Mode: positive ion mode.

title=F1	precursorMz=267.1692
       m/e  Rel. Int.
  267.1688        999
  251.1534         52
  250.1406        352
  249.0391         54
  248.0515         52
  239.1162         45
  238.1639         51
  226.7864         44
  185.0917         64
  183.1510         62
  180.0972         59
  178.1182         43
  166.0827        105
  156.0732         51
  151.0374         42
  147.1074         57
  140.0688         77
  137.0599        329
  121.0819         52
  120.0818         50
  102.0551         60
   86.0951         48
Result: Ion formula probably C14H23N2O3+. It comes off at 1.3 min.

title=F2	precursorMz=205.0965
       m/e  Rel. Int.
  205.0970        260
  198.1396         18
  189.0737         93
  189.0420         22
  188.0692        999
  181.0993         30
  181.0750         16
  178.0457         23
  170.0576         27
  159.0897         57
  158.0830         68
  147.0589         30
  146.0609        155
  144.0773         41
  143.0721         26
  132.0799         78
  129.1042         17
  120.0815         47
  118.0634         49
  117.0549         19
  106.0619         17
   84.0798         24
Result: [M+H]+ of C11H12N2O2, probably Tryptophan, NC(Cc1c[nH]c2ccccc12)C(=O)O. Class: Indoles and derivatives. This scan alone may not settle the call. It comes off at 1.3 min.
Possible structures for C11H12N2O2 [M+H]+ (probability): Tryptophan, NC(Cc1c[nH]c2ccccc12)C(=O)O 0.87 | something else 0.13

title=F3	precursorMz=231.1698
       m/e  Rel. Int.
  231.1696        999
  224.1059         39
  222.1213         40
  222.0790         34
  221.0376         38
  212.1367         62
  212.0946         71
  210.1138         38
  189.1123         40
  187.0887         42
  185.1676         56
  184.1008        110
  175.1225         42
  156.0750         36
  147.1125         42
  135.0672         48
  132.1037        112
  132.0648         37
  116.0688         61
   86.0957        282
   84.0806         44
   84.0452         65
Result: C11H23N2O3+; most likely C11H22N2O3 as [M+H]+. No structure assigned. It comes off at 1.3 min.

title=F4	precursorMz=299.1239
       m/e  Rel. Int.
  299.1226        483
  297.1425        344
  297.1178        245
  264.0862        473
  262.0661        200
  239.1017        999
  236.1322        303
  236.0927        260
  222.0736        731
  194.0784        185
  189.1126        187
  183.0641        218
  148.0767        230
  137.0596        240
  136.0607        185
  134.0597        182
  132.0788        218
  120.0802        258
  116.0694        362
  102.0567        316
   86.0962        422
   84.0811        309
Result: Mass differences fit H2O + NH3 to 264.0862, C2H4O2 to 239.1017. Fragments with one fitting formula: 137.0596 C8H9O2+, 120.0802 C8H10N+, 116.0694 C5H10NO2+, 86.0962 C5H12N+, 84.0811 C5H10N+. It comes off at 1.3 min.

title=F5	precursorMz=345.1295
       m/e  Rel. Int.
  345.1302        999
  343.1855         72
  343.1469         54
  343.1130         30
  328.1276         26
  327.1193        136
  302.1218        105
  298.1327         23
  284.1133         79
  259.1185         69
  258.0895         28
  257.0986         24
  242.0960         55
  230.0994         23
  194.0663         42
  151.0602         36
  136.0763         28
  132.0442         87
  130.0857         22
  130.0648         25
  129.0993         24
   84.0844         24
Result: Candidate ion formulas, none certain: C15H25N2O3S2+ 0.32. Mass differences fit H2O to 327.1193. Fragments with one fitting formula: 130.0857 C6H12NO2+, 130.0648 C9H8N+. It comes off at 1.3 min.

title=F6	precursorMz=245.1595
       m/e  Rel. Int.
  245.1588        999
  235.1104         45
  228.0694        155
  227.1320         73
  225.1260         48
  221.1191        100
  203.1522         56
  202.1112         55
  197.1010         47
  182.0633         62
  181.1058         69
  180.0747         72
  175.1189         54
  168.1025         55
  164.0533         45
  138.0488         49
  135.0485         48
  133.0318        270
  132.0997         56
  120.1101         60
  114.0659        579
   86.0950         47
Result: Ion formula probably C10H21N4O3+. This scan alone may not settle the call. It comes off at 1.3 min.

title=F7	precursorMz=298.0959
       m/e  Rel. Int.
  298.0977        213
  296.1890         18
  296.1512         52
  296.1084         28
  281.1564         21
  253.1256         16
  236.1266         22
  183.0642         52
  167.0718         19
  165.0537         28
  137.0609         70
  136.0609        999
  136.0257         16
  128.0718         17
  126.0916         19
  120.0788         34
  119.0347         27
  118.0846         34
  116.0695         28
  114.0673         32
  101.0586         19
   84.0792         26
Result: [M+H]+ of C11H15N5O3S; a weak lead is 5'-methylthioadenosine, CSCC1OC(n2cnc3c(N)ncnc32)C(O)C1O or something close to it. It comes off at 1.4 min.
Possible structures for C11H15N5O3S [M+H]+ (probability): 5'-methylthioadenosine, CSCC1OC(n2cnc3c(N)ncnc32)C(O)C1O 0.36 | something else 0.64

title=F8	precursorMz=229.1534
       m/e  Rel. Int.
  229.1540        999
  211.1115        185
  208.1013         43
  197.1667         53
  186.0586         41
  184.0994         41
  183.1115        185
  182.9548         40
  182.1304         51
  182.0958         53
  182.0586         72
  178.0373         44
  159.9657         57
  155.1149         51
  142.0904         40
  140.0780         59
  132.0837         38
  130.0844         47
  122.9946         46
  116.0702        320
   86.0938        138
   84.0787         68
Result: Ion formula C11H21N2O3+; adduct and structure open. This scan alone may not settle the call. It comes off at 1.4 min.

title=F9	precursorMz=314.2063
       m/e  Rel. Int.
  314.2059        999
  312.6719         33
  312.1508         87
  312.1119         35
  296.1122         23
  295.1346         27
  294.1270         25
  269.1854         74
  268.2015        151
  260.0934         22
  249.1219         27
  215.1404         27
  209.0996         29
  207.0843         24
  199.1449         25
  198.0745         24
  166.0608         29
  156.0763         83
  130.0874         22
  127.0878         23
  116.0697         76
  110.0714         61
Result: Assigned ions: 268.2015 C14H26N3O2+, 156.0763 C6H10N3O2+. Ion formula probably C15H28N3O4+. It comes off at 1.4 min.

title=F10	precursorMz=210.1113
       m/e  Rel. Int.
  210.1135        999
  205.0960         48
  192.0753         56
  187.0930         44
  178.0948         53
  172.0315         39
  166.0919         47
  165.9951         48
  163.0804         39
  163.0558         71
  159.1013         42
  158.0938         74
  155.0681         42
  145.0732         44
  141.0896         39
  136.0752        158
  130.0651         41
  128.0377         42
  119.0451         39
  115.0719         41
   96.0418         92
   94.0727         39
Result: Fragments with one fitting formula: 159.1013 C8H15O3+, 136.0752 C8H10NO+. It comes off at 1.4 min.

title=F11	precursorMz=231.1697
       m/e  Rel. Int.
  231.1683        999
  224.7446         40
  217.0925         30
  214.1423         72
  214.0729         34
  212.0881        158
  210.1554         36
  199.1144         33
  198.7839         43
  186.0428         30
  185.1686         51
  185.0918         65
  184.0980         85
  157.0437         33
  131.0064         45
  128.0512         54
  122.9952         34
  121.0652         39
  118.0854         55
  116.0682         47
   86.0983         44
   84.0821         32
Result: Ion formula probably C11H23N2O3+. It comes off at 1.4 min.

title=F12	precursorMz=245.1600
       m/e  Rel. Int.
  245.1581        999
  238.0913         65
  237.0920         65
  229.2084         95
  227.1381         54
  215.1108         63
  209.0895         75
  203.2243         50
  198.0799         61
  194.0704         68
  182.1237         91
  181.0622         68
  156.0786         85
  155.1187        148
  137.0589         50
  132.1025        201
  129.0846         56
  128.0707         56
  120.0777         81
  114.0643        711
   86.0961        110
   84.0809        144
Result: Fragments with one fitting formula: 128.0707 C6H10NO2+, 86.0961 C5H12N+, 84.0809 C5H10N+. It comes off at 1.4 min.

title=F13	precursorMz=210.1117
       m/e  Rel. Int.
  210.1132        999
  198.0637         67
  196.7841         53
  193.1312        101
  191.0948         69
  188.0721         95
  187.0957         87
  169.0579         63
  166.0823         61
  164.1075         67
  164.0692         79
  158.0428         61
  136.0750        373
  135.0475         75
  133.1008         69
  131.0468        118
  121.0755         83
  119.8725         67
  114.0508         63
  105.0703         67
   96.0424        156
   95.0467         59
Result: Mass differences fit C2H6O to 164.0692. Fragments with one fitting formula: 133.1008 C10H13+, 105.0703 C8H9+. It comes off at 1.4 min.

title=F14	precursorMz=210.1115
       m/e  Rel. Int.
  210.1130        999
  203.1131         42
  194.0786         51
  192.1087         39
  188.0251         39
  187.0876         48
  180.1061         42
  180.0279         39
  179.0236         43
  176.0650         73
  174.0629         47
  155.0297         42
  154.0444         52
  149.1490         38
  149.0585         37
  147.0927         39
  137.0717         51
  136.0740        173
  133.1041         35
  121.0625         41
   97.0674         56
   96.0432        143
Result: Ion formula C11H16NO3+; adduct and structure open. This scan alone may not settle the call. It comes off at 1.5 min.

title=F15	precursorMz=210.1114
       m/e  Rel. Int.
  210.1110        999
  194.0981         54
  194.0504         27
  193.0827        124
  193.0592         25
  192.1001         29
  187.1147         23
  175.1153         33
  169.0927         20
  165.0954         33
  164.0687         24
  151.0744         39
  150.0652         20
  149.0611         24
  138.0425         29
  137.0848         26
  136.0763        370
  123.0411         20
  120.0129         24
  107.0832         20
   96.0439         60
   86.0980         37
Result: C11H16NO3+; most likely C11H15NO3 as [M+H]+. No structure assigned. It comes off at 1.5 min.

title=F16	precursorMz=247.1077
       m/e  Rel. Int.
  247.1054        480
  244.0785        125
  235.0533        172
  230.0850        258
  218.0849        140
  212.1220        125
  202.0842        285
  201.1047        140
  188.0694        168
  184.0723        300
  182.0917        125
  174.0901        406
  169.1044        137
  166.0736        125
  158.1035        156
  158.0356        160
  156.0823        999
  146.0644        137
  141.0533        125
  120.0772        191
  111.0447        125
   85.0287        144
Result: Fragments with one fitting formula: 85.0287 C4H5O2+. It comes off at 1.5 min.

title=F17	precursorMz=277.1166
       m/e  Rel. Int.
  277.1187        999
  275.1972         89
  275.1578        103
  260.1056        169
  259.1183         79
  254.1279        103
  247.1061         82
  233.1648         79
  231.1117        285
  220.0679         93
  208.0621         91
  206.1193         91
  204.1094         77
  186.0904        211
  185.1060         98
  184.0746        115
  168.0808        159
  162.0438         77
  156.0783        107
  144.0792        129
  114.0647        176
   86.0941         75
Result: Mass differences fit CH2O to 247.1061, CH2O2 to 231.1117. Fragments with one fitting formula: 168.0808 C12H10N+. It comes off at 1.5 min.

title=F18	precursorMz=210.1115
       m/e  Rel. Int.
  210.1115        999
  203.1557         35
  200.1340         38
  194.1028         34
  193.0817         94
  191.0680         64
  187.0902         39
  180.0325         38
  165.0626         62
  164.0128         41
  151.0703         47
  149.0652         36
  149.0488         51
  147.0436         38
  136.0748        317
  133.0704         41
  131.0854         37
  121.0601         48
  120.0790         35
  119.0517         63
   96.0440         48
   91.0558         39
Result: Peaks explained: 147.0436 C9H7O2+, 136.0748 C8H10NO+, 96.0440 C5H6NO+. C11H16NO3+; most likely C11H15NO3 as [M+H]+. No structure assigned. It comes off at 1.5 min.

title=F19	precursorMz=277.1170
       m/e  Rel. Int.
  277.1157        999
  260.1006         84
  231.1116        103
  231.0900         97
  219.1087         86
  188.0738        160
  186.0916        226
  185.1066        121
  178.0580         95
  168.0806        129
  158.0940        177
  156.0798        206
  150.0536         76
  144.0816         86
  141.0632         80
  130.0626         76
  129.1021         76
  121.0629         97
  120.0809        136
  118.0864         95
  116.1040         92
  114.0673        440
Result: Ion formula probably C14H17N2O4+. It comes off at 1.5 min.

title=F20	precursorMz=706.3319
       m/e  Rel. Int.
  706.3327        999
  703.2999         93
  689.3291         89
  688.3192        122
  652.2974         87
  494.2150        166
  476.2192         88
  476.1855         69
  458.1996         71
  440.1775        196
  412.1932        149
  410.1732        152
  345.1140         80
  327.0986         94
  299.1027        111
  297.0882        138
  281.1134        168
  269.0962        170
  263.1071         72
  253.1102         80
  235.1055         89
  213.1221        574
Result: Mass differences fit H2O to 688.3192, 3 H2O to 652.2974. It comes off at 1.5 min.

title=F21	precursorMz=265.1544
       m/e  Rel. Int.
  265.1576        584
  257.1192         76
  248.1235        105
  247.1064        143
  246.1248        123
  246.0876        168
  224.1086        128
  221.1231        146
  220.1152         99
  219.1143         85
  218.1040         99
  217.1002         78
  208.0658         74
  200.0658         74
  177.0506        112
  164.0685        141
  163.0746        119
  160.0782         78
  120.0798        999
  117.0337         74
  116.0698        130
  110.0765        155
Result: Candidate ion formulas, none certain: C14H21N2O3+ 0.10. Fragments with one fitting formula: 120.0798 C8H10N+, 116.0698 C5H10NO2+. It comes off at 1.5 min.

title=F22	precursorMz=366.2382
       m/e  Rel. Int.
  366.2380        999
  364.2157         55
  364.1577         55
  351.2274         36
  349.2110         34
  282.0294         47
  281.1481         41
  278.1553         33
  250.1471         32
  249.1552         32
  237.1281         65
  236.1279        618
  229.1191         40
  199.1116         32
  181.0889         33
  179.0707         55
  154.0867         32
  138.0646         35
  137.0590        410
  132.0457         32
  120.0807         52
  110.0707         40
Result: Fragment formulas: 236.1279 C13H18NO3+, 137.0590 C8H9O2+, 120.0807 C8H10N+. Ion formula probably C19H32N3O4+. It comes off at 1.5 min.

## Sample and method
Source: Mus musculus
MS platform: maXis
Material: feces
Treatment: saline, Streptococcus
Study: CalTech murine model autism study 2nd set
